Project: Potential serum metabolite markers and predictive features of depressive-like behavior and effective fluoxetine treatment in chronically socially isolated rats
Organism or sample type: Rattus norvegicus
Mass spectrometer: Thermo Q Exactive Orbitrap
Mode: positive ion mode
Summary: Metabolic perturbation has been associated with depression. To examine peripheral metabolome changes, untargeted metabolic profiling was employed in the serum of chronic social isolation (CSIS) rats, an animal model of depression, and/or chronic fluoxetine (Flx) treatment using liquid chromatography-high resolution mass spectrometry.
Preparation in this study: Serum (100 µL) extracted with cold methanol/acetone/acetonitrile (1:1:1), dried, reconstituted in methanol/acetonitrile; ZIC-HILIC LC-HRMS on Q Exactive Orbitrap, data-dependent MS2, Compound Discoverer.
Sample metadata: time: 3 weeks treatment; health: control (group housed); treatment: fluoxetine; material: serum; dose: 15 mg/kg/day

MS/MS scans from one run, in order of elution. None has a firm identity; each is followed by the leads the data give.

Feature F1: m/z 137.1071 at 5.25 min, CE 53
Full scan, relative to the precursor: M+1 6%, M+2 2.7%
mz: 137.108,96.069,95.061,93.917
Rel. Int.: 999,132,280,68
ion: precursor,-,C5H7N2+ loss of C3H6,-
Which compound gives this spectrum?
C8H13N2+; most likely C8H12N2 as [M+H]+. No structure assigned.
Candidates, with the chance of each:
  3-methyl-1-propan-2-ylpyrazin-1-ium, Cc1c[n+](C(C)C)ccn1 as [M]+ 0.07
  2-(cyclopropylmethyl)-1-methylimidazole, Cn1ccnc1CC1CC1 as [M+H]+ 0.06
  none of these 0.87

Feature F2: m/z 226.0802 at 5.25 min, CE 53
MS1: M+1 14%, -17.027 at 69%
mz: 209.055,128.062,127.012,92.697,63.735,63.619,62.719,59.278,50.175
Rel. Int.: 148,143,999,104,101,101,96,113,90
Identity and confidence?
Composition C12H15ClNO+; not identified further. The selected precursor is its M+2 isotope peak.

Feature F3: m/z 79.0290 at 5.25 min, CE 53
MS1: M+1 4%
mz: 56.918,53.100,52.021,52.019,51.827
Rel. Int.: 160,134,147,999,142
ion: -,-,-,C3H2N+ loss of HCN,-
Which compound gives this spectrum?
C4H3N2+; most likely C4H2N2 as [M+H]+. No structure assigned.
Candidates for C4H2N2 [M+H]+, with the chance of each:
  fumaronitrile, N#CC=CC#N 0.24
  none of these 0.76

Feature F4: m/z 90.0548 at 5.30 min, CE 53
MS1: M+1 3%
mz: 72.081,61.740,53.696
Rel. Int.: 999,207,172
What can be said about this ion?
Composition C3H8NO2+; not identified further. A better scan would help confirm this. Some main peaks are unassigned, so the spectrum may be mixed.

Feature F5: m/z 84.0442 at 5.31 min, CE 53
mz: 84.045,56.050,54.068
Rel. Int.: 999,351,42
ion: precursor,C3H6N+ loss of CO,-
Annotation?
C4H6NO+; most likely C4H5NO as [M+H]+. No structure assigned. The spectrum may be mixed.

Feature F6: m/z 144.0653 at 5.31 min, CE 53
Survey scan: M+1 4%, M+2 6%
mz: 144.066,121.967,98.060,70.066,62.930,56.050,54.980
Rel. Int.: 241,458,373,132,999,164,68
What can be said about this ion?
Ion formula probably C6H10NO3+. Some main peaks are unassigned, so the spectrum may be mixed.

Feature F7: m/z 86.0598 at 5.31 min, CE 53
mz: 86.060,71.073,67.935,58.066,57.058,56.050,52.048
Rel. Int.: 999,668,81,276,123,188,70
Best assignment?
C4H8NO+; most likely C4H7NO as [M+H]+. No structure assigned. The spectrum may be mixed.

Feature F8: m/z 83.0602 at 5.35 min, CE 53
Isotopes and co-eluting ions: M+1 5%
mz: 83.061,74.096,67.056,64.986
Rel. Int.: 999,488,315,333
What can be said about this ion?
Ion formula probably C4H7N2+. Some main peaks are unassigned, so the spectrum may be mixed.
